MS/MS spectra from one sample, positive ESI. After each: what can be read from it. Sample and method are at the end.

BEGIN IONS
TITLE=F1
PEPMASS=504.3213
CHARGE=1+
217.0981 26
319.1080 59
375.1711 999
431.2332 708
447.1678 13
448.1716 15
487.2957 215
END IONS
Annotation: Ion formula probably C29H47NO4P+. Elutes at 5.3 min.
Possible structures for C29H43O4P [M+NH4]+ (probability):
  0.47 CC(C)(C)c1cc2c(c(C(C)(C)C)c1)OP(=O)(O)Oc1c(cc(C(C)(C)C)cc1C(C)(C)C)C2
  0.53 other
Peak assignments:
  m/z 319.1080 C17H20O4P+
  m/z 375.1711 C21H28O4P+
  m/z 431.2332 C25H36O4P+ (C4H11N lost)
  m/z 487.2957 C29H44O4P+ (NH3 lost)

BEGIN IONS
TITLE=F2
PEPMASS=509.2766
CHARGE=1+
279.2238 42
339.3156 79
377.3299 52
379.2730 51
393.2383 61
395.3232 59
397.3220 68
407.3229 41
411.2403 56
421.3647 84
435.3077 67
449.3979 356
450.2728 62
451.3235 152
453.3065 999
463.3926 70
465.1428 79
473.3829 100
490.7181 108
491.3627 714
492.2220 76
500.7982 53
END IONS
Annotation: Ion formula C29H43NaO4P+; adduct and structure open. This ion alone may not settle the call. Elutes at 5.3 min.

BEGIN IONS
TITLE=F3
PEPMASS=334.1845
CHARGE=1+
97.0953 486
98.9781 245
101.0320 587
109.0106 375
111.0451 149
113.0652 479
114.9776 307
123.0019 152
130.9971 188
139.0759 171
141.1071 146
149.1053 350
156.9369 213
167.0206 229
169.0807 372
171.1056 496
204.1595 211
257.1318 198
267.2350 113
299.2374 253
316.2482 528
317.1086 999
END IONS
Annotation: Ion formula C15H28NO7+; adduct and structure open. A better scan would help confirm this. Much of the strong signal is not assigned to this ion. Elutes at 5.4 min.

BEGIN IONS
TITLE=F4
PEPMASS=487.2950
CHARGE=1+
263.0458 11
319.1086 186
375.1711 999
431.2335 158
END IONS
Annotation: [M+H]+ of C29H43O4P; best candidate, uncertain: CC(C)(C)c1cc2c(c(C(C)(C)C)c1)OP(=O)(O)Oc1c(cc(C(C)(C)C)cc1C(C)(C)C)C2. Likely class: Organic phosphoric acids and derivatives. Elutes at 5.5 min.
Possible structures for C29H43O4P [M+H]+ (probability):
  0.54 CC(C)(C)c1cc2c(c(C(C)(C)C)c1)OP(=O)(O)Oc1c(cc(C(C)(C)C)cc1C(C)(C)C)C2
  0.04 CC(C)(C)c1ccc2c(C(C)(C)C)c1Cc1c(C(C)(C)C)ccc(c1C(C)(C)C)OP(=O)(O)O2
  0.04 COP1(=O)Oc2c(cc(C(C)(C)C)cc2C(C)(C)C)-c2cc(C(C)(C)C)cc(C(C)(C)C)c2O1
  0.04 CC(C)(C)c1cc2c(c(C(C)(C)C)c1)Cc1c(cc(C(C)(C)C)cc1C(C)(C)C)OP(=O)(O)O2
  0.34 other
Peak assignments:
  m/z 319.1086 C17H20O4P+
  m/z 375.1711 C21H28O4P+
  m/z 431.2335 C25H36O4P+ (C4H8 lost)

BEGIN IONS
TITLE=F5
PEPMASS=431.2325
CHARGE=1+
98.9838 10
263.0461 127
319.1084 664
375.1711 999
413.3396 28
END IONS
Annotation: Candidate ion formulas, none certain: C25H36O4P+, score 0.26. Neutral losses: C4H8 to 375.1711. Elutes at 5.5 min.

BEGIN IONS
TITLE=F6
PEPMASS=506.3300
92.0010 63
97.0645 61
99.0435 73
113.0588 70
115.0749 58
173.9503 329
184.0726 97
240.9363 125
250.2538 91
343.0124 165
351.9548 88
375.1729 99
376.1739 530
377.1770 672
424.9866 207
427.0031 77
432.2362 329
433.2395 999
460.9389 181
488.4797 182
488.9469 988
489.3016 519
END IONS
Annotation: Fragments with one fitting formula: 115.0749 C6H11O2+, 99.0435 C5H7O2+, 97.0645 C6H9O+. Elutes at 5.7 min.

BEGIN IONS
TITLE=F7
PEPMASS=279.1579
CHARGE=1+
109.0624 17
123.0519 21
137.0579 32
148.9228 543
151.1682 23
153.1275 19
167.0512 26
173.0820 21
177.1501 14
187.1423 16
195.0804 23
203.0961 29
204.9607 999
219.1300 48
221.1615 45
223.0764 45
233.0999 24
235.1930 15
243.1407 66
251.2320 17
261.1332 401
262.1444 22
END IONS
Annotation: Ion formula C16H23O4+; adduct and structure open. A better scan would help confirm this. Much of the strong signal is not assigned to this ion. Elutes at 5.9 min.

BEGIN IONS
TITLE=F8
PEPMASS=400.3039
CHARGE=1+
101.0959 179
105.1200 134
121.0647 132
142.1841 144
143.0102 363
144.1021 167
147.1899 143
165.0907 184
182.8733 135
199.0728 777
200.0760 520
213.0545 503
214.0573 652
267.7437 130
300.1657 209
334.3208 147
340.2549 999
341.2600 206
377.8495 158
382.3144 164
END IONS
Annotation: Ion formula C22H42NO5+; adduct and structure open. A better scan would help confirm this. Elutes at 6.2 min.

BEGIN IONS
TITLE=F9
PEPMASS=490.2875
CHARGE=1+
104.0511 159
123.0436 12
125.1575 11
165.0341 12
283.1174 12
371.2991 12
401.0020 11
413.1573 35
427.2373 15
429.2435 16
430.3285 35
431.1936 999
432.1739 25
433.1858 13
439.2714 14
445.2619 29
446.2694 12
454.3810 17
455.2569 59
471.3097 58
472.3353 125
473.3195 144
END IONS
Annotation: Ion formula C22H46NNaO7P+; adduct and structure open. A better scan would help confirm this. Much of the strong signal is not assigned to this ion. Elutes at 6.2 min.

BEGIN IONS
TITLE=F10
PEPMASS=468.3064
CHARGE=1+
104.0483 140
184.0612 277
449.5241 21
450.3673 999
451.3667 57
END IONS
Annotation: Ion formula C22H47NO7P+; adduct and structure open. A better scan would help confirm this. Much of the strong signal is not assigned to this ion. Elutes at 6.2 min.

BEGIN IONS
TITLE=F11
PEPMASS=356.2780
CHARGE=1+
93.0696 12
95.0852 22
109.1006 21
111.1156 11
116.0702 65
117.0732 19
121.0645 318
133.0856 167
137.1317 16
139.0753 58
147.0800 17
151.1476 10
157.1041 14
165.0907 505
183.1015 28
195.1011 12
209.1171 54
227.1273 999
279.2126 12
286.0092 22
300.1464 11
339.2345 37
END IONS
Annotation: [M+NH4]+ of C20H34O4; best candidate, uncertain: CC(C)(C)CC(C)(C)c1ccc(OCCOCCOCCO)cc1. Likely class: Benzene and substituted derivatives. Elutes at 6.3 min.
Possible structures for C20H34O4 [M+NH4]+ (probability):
  0.65 CC(C)(C)CC(C)(C)c1ccc(OCCOCCOCCO)cc1
  0.06 CCCCCC(C)(C)c1ccc(OCCOCCOCCO)cc1
  0.29 other
Peak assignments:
  m/z 121.0645 C8H9O+
  m/z 139.0753 C8H11O2+
  m/z 165.0907 C10H13O2+
  m/z 227.1273 C12H19O4+

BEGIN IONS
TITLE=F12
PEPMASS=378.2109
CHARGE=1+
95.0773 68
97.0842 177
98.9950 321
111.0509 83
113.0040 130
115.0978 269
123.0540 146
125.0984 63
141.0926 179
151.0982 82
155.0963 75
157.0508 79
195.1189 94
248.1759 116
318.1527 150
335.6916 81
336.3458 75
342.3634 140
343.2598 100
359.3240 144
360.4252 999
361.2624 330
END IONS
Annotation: Fragments with one fitting formula: 157.0508 C8H5N4+, 115.0978 C4H11N4+. Elutes at 6.3 min.

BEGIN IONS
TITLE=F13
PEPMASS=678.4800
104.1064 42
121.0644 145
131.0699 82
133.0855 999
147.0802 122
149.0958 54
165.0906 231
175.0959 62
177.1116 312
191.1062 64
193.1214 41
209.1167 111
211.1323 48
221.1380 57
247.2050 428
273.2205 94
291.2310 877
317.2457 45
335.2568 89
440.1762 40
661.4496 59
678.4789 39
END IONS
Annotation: Fragments with one fitting formula: 165.0906 C10H13O2+, 149.0958 C10H13O+, 133.0855 C6H13O3+, 131.0699 C6H11O3+, 121.0644 C8H9O+. Elutes at 6.4 min.

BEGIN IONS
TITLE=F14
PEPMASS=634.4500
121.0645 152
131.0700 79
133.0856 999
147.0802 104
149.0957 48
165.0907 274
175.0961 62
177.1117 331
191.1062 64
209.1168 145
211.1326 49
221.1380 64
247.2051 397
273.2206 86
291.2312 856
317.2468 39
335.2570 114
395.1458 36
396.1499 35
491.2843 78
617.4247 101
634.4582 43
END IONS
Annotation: [M+NH4]+ of C33H60O10; best candidate, uncertain: Nonoxynol-9, CCCCCCCCCc1ccc(OCCOCCOCCOCCOCCOCCOCCOCCOCCO)cc1. Likely class: Phenol ethers. Elutes at 6.4 min.
Possible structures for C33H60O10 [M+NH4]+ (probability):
  0.52 Nonoxynol-9, CCCCCCCCCc1ccc(OCCOCCOCCOCCOCCOCCOCCOCCOCCO)cc1
  0.07 CCC(C)CCC(CC)c1ccc(OCCOCCOCCOCCOCCOCCOCCOCCOCCO)cc1
  0.06 CCC(C)CC(C)(CC)c1ccc(OCCOCCOCCOCCOCCOCCOCCOCCOCCO)cc1
  0.05 CCCCCCC(C)(C)c1ccc(OCCOCCOCCOCCOCCOCCOCCOCCOCCO)cc1
  0.30 other
Peak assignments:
  m/z 121.0645 C8H9O+
  m/z 131.0700 C6H11O3+
  m/z 133.0856 C6H13O3+
  m/z 147.0802 C10H11O+
  m/z 149.0957 C10H13O+
  m/z 165.0907 C10H13O2+
  m/z 175.0961 C8H15O4+
  m/z 177.1117 C8H17O4+
  m/z 191.1062 C12H15O2+
  m/z 209.1168 C12H17O3+
  m/z 211.1326 C12H19O3+
  m/z 221.1380 C10H21O5+
  m/z 247.2051 C17H27O+
  m/z 273.2206 C19H29O+
  m/z 291.2312 C19H31O2+
  m/z 335.2570 C21H35O3+
  m/z 491.2843 C24H43O10+
  m/z 617.4247 C33H61O10+ (NH3 lost)

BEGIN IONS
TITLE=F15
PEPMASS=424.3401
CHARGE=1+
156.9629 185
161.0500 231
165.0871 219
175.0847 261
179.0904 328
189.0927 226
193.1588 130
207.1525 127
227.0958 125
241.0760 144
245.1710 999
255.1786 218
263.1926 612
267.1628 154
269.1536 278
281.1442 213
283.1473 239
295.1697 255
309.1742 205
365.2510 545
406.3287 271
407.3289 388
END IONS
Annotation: Ion formula probably C25H46NO4+. Elutes at 6.5 min.

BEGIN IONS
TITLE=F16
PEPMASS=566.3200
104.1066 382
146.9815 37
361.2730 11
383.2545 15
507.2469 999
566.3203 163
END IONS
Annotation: Likely the lipid LPC 20:4 (C28H50NO7P, [M+Na]+). Elutes at 6.5 min.
Peak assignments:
  m/z 104.1066 C5H14NO+
  m/z 507.2469 C25H41NaO7P+ (C3H9N lost)
  m/z 566.3203 C28H50NNaO7P+ (precursor)

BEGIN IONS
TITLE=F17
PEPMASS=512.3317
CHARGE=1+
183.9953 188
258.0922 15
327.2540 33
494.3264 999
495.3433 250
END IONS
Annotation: Ion formula probably C24H51NO8P+. A better scan would help confirm this. Elutes at 6.6 min.

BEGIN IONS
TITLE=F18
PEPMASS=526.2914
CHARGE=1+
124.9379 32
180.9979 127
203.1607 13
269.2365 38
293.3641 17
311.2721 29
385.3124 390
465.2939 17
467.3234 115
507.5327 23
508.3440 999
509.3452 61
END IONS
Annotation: Ion formula probably C27H45NO7P+. A better scan would help confirm this. Elutes at 6.7 min.

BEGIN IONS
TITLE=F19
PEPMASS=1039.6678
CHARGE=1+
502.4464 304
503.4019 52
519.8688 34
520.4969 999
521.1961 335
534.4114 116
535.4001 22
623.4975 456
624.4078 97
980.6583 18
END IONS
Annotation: Ion formula probably C52H101N2O14P2+. A better scan would help confirm this. Much of the strong signal is not assigned to this ion. Elutes at 6.7 min.

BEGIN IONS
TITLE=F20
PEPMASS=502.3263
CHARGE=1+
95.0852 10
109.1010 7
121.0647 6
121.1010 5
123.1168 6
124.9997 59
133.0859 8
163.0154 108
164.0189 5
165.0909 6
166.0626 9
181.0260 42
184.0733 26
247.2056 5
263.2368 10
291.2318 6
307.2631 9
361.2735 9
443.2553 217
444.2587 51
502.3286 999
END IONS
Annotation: Likely the lipid LPC O-18:4 (C26H48NO6P, [M+H]+). Elutes at 6.7 min.
Peak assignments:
  m/z 95.0852 C7H11+
  m/z 124.9997 C2H6O4P+
  m/z 163.0154 C5H8O4P+
  m/z 166.0626 C5H13NO3P+
  m/z 181.0260 C5H10O5P+
  m/z 184.0733 C5H15NO4P+
  m/z 263.2368 C18H31O+
  m/z 307.2631 C20H35O2+
  m/z 361.2735 C23H37O3+
  m/z 443.2553 C23H40O6P+ (C3H9N lost)
  m/z 502.3286 C26H49NO6P+ (precursor)

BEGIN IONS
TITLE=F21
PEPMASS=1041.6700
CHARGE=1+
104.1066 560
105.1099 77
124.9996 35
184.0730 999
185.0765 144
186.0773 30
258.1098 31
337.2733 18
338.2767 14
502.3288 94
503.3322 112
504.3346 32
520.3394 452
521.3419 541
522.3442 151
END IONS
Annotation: Ion formula probably C52H101N2O14P2+. The selected precursor is its M+2 isotope peak. Elutes at 6.8 min.

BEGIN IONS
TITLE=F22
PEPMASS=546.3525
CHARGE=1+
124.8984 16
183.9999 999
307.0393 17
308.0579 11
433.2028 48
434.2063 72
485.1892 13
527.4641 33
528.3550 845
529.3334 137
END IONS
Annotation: A weak lead: LPC 20:3, C28H52NO7P, [M+H]+. A better scan would help confirm this. Elutes at 6.9 min.
Peak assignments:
  m/z 183.9999 C3H7NO6P+

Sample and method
Mass spectrometer: LTQ Velos ETD
Run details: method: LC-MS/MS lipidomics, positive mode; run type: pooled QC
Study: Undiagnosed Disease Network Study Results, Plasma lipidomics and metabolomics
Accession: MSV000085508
